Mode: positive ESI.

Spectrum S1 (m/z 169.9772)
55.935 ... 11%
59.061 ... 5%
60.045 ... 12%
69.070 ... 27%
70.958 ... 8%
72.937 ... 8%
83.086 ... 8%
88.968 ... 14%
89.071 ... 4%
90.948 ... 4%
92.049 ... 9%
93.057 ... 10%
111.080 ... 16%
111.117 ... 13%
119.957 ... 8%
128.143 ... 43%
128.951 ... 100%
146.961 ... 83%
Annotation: Likely iron adduct ion: FeC4H6N2O2+. Retention time: 706 s.

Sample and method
Species: Rattus norvegicus
Mass spectrometer: Q Exactive
Preparation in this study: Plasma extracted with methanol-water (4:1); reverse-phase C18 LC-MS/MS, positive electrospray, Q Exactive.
Run details: material: blood plasma; treatment: prebiotic diet; latitude and longitude as deposited: 40.10 N, 102.50 W; extract: methanol-water (4:1); method: C18 reverse phase, positive mode, Q Exactive; light cycle: normal light-dark; time: day 60; strain: Sprague-Dawley
Study: ONR Primary - Rat - plasma
MassIVE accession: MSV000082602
